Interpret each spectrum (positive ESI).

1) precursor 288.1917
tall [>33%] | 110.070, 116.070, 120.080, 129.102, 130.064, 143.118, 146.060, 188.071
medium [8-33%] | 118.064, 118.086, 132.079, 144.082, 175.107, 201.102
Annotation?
Candidate ion formulas, none certain: C18H26NO2+, score 0.16. Low-mass fragments fit 118.086 C5H12NO2+, 116.070 C5H10NO2+. RT = 2.3 min

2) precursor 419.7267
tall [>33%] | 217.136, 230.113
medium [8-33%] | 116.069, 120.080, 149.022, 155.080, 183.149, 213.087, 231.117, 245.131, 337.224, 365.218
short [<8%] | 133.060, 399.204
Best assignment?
Low-mass fragments fit 116.069 C5H10NO2+. RT = 5.2 min

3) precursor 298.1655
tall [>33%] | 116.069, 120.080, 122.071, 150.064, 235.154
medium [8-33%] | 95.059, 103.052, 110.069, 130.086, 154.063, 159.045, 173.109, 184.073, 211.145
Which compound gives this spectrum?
Low-mass fragments fit 116.069 C5H10NO2+. RT = 5.3 min

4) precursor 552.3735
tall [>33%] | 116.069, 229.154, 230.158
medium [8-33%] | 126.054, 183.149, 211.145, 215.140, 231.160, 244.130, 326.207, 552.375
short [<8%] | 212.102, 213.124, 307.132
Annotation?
Fragment formulas: 326.207 C16H28N3O4+, 229.154 C11H21N2O3+, 212.102 C9H14N3O3+, 183.149 C10H19N2O+, 126.054 C6H8NO2+, 116.069 C5H10NO2+. Ion C28H50N5O6+, likely [M+H]+ of C28H49N5O6; structure open. Estimated probability 0.74. RT = 6.2 min

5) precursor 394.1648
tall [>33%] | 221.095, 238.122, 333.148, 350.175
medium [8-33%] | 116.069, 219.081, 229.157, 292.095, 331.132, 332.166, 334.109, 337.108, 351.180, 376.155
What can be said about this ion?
Candidate ion formulas, none certain: C23H24NO5+, score 0.64. The first would be C23H23NO5 as [M+H]+. Under C23H24NO5+: fragments: 350.175 C22H24NO3+, 221.095 C16H13O+. Losses from the precursor: H2O to 376.155, CO2 to 350.175. RT = 6.3 min

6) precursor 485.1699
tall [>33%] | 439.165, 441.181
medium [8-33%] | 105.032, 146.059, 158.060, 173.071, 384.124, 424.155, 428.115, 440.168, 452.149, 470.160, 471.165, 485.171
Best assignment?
Fragment formulas: 441.181 C27H25N2O4+, 439.165 C27H23N2O4+, 146.059 C9H8NO+. Ion C28H25N2O6+, likely [M+H]+ of C28H24N2O6; structure open. Estimated probability 0.75. RT = 7.5 min

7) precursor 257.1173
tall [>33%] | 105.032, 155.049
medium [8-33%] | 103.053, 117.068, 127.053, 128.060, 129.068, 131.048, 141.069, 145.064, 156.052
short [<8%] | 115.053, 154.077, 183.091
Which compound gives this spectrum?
Peaks explained: 155.049 C11H7O+, 105.032 C7H5O+. Ion formula probably C16H17O3+. Estimated probability 0.61. RT = 7.7 min

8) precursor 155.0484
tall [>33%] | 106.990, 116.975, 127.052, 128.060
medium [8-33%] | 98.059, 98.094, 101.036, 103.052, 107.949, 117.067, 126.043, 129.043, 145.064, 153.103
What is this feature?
Assigned ions: 127.052 C10H7+, 101.036 C8H5+. Ion formula probably C11H7O+. Some main peaks are unassigned, so the spectrum may be mixed. RT = 7.7 min

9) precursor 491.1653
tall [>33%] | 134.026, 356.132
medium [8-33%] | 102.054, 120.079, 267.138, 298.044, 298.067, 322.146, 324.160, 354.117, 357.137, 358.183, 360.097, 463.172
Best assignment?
Losses from the precursor: CO to 463.172. Low-mass fragments fit 102.054 C4H8NO2+. RT = 7.8 min

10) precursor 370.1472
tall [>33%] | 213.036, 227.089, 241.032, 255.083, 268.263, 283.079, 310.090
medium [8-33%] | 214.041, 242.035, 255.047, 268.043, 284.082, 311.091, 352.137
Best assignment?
Candidate ion formulas, none certain: C21H24NO3S+, score 0.12. Losses from the precursor: H2O to 352.137. RT = 9.3 min

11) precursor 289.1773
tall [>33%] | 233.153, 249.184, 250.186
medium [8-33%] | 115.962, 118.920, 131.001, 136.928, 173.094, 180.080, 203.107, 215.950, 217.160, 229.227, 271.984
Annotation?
Ion C16H26NaO3+, likely [M+Na]+ of C16H26O3; structure open. Class: Pyrans. Another ion of the same compound would help confirm this. Estimated probability 0.89. RT = 9.8 min

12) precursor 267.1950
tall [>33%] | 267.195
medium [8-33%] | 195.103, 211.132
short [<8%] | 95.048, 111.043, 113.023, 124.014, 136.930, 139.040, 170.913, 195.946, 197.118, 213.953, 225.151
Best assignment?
Fragments: 211.132 C12H19O3+, 139.040 C7H7O3+, 111.043 C6H7O2+, 95.048 C6H7O+. Ion formula probably C16H27O3+. RT = 10.0 min

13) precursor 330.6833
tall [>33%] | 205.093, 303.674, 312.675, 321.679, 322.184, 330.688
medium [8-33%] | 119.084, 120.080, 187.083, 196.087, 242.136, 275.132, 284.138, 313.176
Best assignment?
Losses from the precursor: H2O to 312.675, HCN to 303.674. RT = 10.3 min

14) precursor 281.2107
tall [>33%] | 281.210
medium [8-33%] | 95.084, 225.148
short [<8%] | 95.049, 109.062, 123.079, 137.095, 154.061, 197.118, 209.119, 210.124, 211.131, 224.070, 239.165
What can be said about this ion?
Fragments: 225.148 C13H21O3+, 95.084 C7H11+. Ion formula probably C17H29O3+. Estimated probability 0.78. RT = 10.3 min.
Possible structures for C17H28O3 [M+H]+ (probability): 3,6-dihexyl-4-hydroxypyran-2-one, CCCCCCc1cc(O)c(CCCCCC)c(=O)o1 0.14; Photopyrone C, CCCCCCCCc1c(O)cc(CC(C)C)oc1=O 0.04; something else 0.82

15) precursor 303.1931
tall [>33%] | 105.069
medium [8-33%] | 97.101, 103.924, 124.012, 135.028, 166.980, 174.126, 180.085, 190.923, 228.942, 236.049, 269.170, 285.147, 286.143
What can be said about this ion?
Ion formula probably C17H28NaO3+. Another ion of the same compound would help confirm this. Some main peaks are unassigned, so the spectrum may be mixed. RT = 10.4 min

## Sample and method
Species: Photorhabdus or Xenorhabdus
Mass spectrometer: impact
Preparation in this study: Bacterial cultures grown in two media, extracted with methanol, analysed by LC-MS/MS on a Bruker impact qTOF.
Study design: A screen of 114 Photorhabdus and Xenorhabdus strains from Thailand, each extracted with methanol after growth in two different media. The aim is to profile the secondary metabolites of the strains.
Sample: material: bacterial culture extract; extract: methanol; method: Bruker impact qTOF LC-MS/MS
Project: PhotoXeno Thai screen
